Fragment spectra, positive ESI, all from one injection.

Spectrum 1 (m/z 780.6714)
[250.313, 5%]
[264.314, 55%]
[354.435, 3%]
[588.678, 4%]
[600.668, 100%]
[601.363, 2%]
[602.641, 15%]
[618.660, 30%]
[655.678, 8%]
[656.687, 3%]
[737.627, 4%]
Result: Ion formula probably C47H90NO7+. A better scan would help confirm this. It comes off at 1440 s.

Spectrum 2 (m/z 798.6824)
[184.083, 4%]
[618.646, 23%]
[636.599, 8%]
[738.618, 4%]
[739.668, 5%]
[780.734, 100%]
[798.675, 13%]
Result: Ion formula C47H92NO8+; adduct and structure open. A better scan would help confirm this. Some main peaks are unassigned, so the spectrum may be mixed. It comes off at 1441 s.

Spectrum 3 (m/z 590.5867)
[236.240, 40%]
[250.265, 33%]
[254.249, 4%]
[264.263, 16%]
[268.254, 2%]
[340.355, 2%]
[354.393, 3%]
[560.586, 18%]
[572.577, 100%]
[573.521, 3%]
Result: Ion formula probably C39H76NO2+. Estimated probability 0.75. It comes off at 1446 s.
Peaks: 572.577 = C39H74NO+ (loss of H2O)

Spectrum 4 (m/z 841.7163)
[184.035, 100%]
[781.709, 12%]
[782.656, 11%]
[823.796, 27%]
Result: Ion formula probably C49H98N2O6P+. It comes off at 1447 s.

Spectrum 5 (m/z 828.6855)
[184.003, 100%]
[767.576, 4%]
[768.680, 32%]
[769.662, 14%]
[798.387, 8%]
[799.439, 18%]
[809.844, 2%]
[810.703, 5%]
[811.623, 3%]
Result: Ion formula C48H95NO7P+; adduct and structure open. A better scan would help confirm this. It comes off at 1448 s.

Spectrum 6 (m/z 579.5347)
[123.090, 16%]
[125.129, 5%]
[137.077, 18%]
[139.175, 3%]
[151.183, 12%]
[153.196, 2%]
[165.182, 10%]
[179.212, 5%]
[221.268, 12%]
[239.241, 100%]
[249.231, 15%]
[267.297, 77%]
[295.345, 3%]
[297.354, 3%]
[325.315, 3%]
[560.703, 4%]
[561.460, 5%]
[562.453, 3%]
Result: Ion formula C37H71O4+; adduct and structure open. A better scan would help confirm this. It comes off at 1453 s.

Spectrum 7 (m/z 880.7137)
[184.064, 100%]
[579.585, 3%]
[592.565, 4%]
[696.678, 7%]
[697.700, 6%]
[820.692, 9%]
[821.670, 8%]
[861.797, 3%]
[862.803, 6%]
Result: Ion formula probably C52H99NO7P+. A better scan would help confirm this. It comes off at 1455 s.

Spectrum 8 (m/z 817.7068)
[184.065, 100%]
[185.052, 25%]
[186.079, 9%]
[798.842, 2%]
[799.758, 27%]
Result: Ion formula probably C47H96N2O6P+. What was isolated is the M+2 isotope of that ion. Estimated probability 0.55. It comes off at 1460 s.

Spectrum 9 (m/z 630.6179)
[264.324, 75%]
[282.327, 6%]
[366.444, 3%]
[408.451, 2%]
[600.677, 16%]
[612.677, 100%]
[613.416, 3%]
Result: Ion formula C42H80NO2+; adduct and structure open. A better scan would help confirm this. Some main peaks are unassigned, so the spectrum may be mixed. It comes off at 1466 s.

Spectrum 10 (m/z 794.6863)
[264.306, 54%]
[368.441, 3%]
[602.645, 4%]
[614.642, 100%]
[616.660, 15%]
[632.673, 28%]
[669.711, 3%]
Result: Ion formula C48H92NO7+; adduct and structure open. A better scan would help confirm this. It comes off at 1466 s.

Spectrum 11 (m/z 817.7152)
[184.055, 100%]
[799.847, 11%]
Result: Ion formula probably C47H98N2O6P+. A better scan would help confirm this. Some main peaks are unassigned, so the spectrum may be mixed. It comes off at 1470 s.

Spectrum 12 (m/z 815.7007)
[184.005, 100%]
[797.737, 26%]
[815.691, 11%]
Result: Ion formula probably C47H96N2O6P+. It comes off at 1471 s.

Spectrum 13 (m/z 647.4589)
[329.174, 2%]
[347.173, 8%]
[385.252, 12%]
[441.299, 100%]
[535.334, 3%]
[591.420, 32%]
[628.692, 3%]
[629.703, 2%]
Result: Ion formula C42H64O3P+; adduct and structure open. A better scan would help confirm this. It comes off at 1482 s.

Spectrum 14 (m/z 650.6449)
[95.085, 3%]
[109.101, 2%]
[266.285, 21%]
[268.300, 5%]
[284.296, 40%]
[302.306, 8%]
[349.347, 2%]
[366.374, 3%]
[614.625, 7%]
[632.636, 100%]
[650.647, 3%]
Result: Tentatively the lipid Cer 42:1;O2 (C42H83NO3, [M+H]+). Estimated probability 0.67. It comes off at 1485 s.
Peaks: 266.285 = C18H36N+ | 268.300 = C18H38N+ | 284.296 = C18H38NO+ | 302.306 = C18H40NO2+ | 614.625 = C42H80NO+ (loss of 2 H2O) | 632.636 = C42H82NO2+ (loss of H2O) | 650.647 = C42H84NO3+ (precursor)

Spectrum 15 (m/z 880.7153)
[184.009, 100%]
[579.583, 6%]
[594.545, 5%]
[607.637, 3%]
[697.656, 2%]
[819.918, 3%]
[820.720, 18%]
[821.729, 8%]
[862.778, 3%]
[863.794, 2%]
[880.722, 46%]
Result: Ion formula C52H99NO7P+; adduct and structure open. A better scan would help confirm this. It comes off at 1488 s.

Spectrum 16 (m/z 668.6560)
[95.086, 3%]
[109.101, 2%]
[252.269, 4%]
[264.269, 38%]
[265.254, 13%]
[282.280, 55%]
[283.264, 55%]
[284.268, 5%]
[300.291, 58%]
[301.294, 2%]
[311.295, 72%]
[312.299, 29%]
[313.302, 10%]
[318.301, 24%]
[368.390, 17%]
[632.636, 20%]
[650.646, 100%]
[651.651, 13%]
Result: Probably Cer 42:0;O3, C42H85NO4, as [M+H]+. Estimated probability 0.75. It comes off at 1490 s.
Peaks: 252.269 = C17H34N+ | 264.269 = C18H34N+ | 265.254 = C18H33O+ | 282.280 = C18H36NO+ | 283.264 = C18H35O2+ | 300.291 = C18H38NO2+ | 311.295 = C20H39O2+ | 318.301 = C18H40NO3+ | 368.390 = C24H50NO+ | 632.636 = C42H82NO2+ (loss of 2 H2O) | 650.646 = C42H84NO3+ (loss of H2O)

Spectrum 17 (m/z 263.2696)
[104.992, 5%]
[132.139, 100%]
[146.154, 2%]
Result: Ion formula probably C14H35N2O2+. Estimated probability 0.74. It comes off at 1491 s.
Peaks: 132.139 = C7H18NO+

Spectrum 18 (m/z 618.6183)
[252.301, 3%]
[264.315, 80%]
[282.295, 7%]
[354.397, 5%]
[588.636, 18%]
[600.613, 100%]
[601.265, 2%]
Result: Ion formula probably C41H80NO2+. A better scan would help confirm this. It comes off at 1494 s.

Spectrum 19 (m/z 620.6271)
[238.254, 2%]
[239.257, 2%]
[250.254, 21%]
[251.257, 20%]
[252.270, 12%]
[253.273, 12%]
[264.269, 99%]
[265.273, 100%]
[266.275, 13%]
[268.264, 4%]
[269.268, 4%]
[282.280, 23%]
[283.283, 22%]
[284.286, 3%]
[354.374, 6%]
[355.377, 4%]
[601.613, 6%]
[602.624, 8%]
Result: Ion formula probably C41H80NO2+. What was isolated is the M+2 isotope of that ion. It comes off at 1499 s.

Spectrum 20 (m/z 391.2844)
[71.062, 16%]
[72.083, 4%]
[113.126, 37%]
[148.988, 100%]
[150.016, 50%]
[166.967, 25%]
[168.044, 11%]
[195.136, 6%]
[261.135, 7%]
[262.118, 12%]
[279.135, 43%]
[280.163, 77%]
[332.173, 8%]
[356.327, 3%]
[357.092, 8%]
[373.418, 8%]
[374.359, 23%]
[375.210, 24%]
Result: Ion formula probably C24H39O4+. A better scan would help confirm this. Some main peaks are unassigned, so the spectrum may be mixed. It comes off at 1501 s.

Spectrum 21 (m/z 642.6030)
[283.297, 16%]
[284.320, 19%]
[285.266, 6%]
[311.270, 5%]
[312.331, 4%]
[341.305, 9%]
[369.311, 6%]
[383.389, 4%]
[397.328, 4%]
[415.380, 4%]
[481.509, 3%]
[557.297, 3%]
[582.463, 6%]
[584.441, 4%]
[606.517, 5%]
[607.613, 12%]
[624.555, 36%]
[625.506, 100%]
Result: Ion formula probably C39H80NO5+. It comes off at 1506 s.

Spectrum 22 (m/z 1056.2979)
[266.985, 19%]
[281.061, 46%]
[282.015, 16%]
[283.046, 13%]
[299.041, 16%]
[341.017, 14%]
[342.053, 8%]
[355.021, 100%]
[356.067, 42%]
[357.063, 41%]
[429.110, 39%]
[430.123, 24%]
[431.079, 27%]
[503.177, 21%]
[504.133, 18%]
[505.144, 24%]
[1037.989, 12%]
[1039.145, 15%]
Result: Reads as siloxane background ion. A better scan would help confirm this. Estimated probability 0.93. It comes off at 1509 s.

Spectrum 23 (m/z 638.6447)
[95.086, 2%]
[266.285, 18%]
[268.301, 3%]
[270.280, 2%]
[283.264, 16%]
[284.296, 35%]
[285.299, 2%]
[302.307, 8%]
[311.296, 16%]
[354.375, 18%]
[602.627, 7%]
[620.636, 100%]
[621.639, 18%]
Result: Probably Cer 41:0;O2, C41H83NO3, as [M+H]+. Estimated probability 0.80. It comes off at 1512 s.
Peaks: 266.285 = C18H36N+ | 283.264 = C18H35O2+ | 284.296 = C18H38NO+ | 302.307 = C18H40NO2+ | 311.296 = C20H39O2+ | 354.375 = C23H48NO+ | 602.627 = C41H80NO+ (loss of 2 H2O) | 620.636 = C41H82NO2+ (loss of H2O)

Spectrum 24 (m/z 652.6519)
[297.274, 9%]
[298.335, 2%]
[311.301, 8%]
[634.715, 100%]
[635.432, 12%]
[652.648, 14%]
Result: Ion formula probably C42H84NO3+. What was isolated is the M+2 isotope of that ion. It comes off at 1522 s.

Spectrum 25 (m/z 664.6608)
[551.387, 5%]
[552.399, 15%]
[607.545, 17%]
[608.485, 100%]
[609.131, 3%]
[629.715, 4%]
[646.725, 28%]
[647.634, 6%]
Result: Ion formula probably C43H86NO3+. A better scan would help confirm this. Some main peaks are unassigned, so the spectrum may be mixed. It comes off at 1535 s.

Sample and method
Species: Homo sapiens
Instrument: LTQ Velos ETD
Method: LC-MS/MS lipidomics positive mode
Clinical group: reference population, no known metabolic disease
Material: blood plasma
Data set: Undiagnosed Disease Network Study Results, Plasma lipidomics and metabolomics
